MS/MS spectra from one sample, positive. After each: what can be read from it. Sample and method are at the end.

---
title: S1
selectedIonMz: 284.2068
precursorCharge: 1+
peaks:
  89.060: 83  # C4H9O2+
  90.063: 3
  107.070: 2
  114.091: 4
  133.086: 56  # C6H13O3+
  134.089: 4
  151.096: 4  # C6H15O4+
  177.112: 11
  195.123: 3
  239.149: 100  # C10H23O6+ loss of C2H7N
  240.152: 6
  243.014: 5
  244.011: 4
  284.207: 4  # precursor
ID: Tentatively 3,6,9,12,15-Pentaoxaheptadecan-1-ol, CCOCCOCCOCCOCCOCCO (C12H26O6, [M+NH4]+). Class: Organooxygen compounds. Retention 0.5 min.
Possible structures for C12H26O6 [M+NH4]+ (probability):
- 3,6,9,12,15-Pentaoxaheptadecan-1-ol, CCOCCOCCOCCOCCOCCO: 0.55
- something else: 0.45

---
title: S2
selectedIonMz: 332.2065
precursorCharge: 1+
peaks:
  72.081: 3
  74.096: 4
  86.096: 4
  105.033: 6  # C7H5O+
  113.060: 3
  114.091: 11
  116.071: 3
  137.060: 10  # C8H9O2+
  149.060: 100  # C9H9O2+
  150.063: 7
  167.070: 12  # C9H11O3+
  269.150: 3
  286.176: 4
  308.901: 4
ID: Tentative composition C16H30NO6+. This spectrum alone may not be enough to confirm it. Retention 0.4 min.

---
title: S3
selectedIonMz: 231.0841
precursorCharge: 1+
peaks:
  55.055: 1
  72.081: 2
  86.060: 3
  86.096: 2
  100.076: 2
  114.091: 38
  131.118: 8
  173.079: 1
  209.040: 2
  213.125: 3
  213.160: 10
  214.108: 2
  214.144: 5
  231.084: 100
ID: Tentative composition C8H16NaO6+. This ion alone may not settle the call. Retention 0.5 min.

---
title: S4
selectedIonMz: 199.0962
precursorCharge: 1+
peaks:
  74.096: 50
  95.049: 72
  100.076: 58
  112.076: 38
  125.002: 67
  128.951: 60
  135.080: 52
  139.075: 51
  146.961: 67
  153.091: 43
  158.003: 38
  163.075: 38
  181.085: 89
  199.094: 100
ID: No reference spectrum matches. No confident formula. Losses from the precursor: H2O to 181.085, CH2O2 to 153.091, C2H4O2 to 139.075, CH2O2 + H2O to 135.080. Low-mass fragments fit 153.091 C9H13O2+, 135.080 C9H11O+, 95.049 C6H7O+. Retention 0.4 min.

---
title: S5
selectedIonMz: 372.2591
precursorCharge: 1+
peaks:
  89.060: 92  # C4H9O2+
  114.091: 12
  133.086: 82  # C6H13O3+
  177.112: 28  # C8H17O4+
  185.012: 6
  203.023: 30
  221.033: 19
  227.175: 14
  239.149: 6  # C10H23O6+
  283.174: 5  # C12H27O7+ loss of C4H11NO
  327.201: 100  # C14H31O8+ loss of C2H7N
  328.204: 9
  331.070: 22
  372.259: 22  # precursor
ID: Ion C16H38NO8+, likely [M+NH4]+ of C16H34O8; structure open. Class: Organooxygen compounds. Retention 0.5 min.
Possible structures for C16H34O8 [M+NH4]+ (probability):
- CCOCCOCCOCCOCCOCCOCCOCCO: 0.30
- CCC(O)COCCOCCOCCOCCOCCOCCO: 0.05
- something else: 0.65

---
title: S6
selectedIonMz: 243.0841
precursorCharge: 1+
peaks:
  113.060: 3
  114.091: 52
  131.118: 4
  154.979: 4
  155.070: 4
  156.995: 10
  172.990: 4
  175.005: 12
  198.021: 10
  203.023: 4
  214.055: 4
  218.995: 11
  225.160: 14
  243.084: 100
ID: Ion formula C9H16NaO6+; adduct and structure open. This ion alone may not settle the call. Retention 0.5 min.

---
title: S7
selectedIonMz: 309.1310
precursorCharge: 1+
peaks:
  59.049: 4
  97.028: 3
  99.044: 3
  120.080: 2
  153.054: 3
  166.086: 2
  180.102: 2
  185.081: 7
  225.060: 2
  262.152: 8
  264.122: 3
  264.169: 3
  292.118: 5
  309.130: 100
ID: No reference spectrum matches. No confident formula. Low-mass fragments fit 153.054 C8H9O3+, 120.080 C8H10N+, 99.044 C5H7O2+, 97.028 C5H5O2+, 59.049 C3H7O+. Commonly read as 120.080 (phenylalanine immonium), though other structures fit. Retention 0.5 min.

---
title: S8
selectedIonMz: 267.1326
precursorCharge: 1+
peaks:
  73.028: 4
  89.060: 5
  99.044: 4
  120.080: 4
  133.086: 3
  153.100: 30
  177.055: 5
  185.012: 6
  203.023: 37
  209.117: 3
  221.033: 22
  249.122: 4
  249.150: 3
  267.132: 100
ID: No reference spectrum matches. No confident formula. Low-mass fragments fit 133.086 C6H13O3+, 120.080 C8H10N+, 99.044 C5H7O2+, 89.060 C4H9O2+, 73.028 C3H5O2+. Retention 0.5 min.

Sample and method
Source given for the study: built environment
MS platform: Q Exactive
Preparation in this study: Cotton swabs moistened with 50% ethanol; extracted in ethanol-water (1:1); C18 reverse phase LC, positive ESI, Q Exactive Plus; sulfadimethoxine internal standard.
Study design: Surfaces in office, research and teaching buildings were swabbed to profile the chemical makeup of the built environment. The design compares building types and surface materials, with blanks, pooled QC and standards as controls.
Sample metadata: material: cloth surface swab; extract: 50% ethanol; surface location: couch_Rarmrest; method: C18 positive ESI Q Exactive Plus; setting: office building
Dataset: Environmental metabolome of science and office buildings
Tags: built environment
Repository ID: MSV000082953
